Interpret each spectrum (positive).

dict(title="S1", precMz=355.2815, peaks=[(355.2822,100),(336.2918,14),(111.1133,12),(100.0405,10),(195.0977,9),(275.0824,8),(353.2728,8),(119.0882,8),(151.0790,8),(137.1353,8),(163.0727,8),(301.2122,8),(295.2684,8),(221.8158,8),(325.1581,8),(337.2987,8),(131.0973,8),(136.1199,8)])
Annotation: Ion formula probably C19H40NaO4+. Another ion of the same compound would help confirm this. Retention time: 7.2 min.

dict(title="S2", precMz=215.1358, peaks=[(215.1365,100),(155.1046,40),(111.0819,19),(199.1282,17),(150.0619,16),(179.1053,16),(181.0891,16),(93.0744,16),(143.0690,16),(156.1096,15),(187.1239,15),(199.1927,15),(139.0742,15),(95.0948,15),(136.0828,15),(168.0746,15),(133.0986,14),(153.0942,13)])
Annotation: Formula: undetermined. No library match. Retention time: 2.3 min.

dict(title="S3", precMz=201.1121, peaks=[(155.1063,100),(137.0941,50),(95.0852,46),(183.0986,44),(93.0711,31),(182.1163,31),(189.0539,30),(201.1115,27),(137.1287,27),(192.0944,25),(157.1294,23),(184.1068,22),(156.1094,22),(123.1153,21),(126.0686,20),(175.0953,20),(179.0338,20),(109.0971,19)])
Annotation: Ion formula C10H17O4+; adduct and structure open. Retention time: 3.5 min.

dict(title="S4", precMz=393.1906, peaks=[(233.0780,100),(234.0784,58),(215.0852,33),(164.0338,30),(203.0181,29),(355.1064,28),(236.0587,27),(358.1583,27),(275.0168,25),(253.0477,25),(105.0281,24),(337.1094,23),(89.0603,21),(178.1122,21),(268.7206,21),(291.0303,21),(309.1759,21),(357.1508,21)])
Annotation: Fragments with one fitting formula: 89.0603 C4H9O2+. Often a marker: 89.0603 (polyethylene glycol unit); isomers are possible. Formula: undetermined. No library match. Retention time: 1.2 min.

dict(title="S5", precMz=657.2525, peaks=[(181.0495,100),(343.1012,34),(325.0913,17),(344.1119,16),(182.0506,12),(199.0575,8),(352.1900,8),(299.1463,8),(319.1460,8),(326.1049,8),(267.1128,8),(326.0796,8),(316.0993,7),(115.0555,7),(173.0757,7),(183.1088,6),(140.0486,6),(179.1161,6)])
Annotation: C34H41O13+; most likely C34H40O13 as [M+H]+. No structure assigned. A better scan would help confirm this. Retention time: 3.4 min.
Peak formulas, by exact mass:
- m/z 181.0495 C9H9O4+
- m/z 299.1463 C15H23O6+
- m/z 319.1460 C25H19+
- m/z 325.0913 C15H17O8+
- m/z 343.1012 C15H19O9+

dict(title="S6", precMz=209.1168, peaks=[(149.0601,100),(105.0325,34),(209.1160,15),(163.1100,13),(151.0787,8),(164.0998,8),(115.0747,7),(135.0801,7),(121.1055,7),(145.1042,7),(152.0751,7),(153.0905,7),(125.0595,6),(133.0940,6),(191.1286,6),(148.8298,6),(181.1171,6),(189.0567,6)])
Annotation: Ion formula probably C12H17O3+. Retention time: 3.8 min.

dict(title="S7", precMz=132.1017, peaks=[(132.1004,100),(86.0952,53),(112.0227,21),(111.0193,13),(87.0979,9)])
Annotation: Tentatively Leucine, CC(C)CC(N)C(=O)O or a related isomer (C6H13NO2, [M+H]+). Retention time: 9.9 min.
Peak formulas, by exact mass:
- m/z 86.0952 C5H12N+ loss of CH2O2
- m/z 132.1004 C6H14NO2+ precursor
Chance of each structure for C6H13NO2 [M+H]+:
- Leucine, CC(C)CC(N)C(=O)O: 0.50
- Isoleucine, CCC(C)C(N)C(=O)O: 0.10
- not listed: 0.40

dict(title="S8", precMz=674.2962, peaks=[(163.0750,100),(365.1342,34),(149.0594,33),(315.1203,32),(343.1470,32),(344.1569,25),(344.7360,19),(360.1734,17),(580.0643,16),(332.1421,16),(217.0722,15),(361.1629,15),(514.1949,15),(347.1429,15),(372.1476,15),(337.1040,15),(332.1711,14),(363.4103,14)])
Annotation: Tentative formulas, best first: C31H49NO13P+, score 0.17. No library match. Retention time: 1.2 min.

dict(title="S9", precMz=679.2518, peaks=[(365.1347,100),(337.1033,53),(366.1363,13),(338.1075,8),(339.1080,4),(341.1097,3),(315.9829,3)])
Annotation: Tentative formulas, best first: C25H48N2O15PS+, score 0.48; C27H43N4O14S+, score 0.48. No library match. Retention time: 2.1 min.

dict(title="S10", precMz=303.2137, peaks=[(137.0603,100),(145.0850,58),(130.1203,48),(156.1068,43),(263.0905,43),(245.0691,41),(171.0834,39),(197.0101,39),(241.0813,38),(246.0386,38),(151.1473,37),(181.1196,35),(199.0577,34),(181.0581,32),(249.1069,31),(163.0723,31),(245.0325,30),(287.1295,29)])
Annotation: Fragments with one fitting formula: 151.1473 C11H19+. Formula: undetermined. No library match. Retention time: 1.3 min.

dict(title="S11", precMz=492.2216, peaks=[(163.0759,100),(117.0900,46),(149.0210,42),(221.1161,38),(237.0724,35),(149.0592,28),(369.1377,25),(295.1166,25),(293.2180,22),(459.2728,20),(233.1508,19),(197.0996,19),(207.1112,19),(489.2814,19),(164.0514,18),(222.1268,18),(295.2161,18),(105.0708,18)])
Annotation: Formula: undetermined. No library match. Retention time: 5.3 min.

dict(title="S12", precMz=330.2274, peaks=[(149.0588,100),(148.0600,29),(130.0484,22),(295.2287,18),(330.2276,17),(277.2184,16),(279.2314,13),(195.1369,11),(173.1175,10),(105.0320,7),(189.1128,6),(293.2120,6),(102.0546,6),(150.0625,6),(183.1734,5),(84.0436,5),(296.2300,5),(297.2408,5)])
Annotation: Tentatively glutamate dodecanoic acid, CCCCCCCCCCCC(=O)NC(CCC(=O)O)C(=O)O or a related isomer (C17H31NO5, [M+H]+). Likely class: Carboxylic acids and derivatives. Retention time: 5.3 min.
Peak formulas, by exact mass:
- m/z 84.0436 C4H6NO+
- m/z 102.0546 C4H8NO2+
- m/z 130.0484 C5H8NO3+
- m/z 148.0600 C5H10NO4+ loss of C12H22O
- m/z 149.0588 C9H9O2+ loss of C8H23NO3
- m/z 173.1175 C9H17O3+ loss of C8H15NO2
- m/z 183.1734 C12H23O+ loss of C5H9NO4
- m/z 195.1369 C12H19O2+ loss of C5H13NO3
- m/z 330.2276 C17H32NO5+ precursor
Chance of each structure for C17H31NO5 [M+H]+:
- glutamate dodecanoic acid, CCCCCCCCCCCC(=O)NC(CCC(=O)O)C(=O)O: 0.21
- 2-(dodecanoylamino)-4-methoxy-4-oxobutanoic acid, CCCCCCCCCCCC(=O)NC(CC(=O)OC)C(=O)O: 0.10
- 3-(dodecanoylamino)-4-methoxy-4-oxobutanoic acid, CCCCCCCCCCCC(=O)NC(CC(=O)O)C(=O)OC: 0.03
- not listed: 0.66

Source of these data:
Source: Homo sapiens
Instrument: maXis
Preparation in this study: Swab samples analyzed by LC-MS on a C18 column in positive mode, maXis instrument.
This injection: method: C18 column, positive mode, maXis; material: skin swab, hand
Data set: Surferbiome London
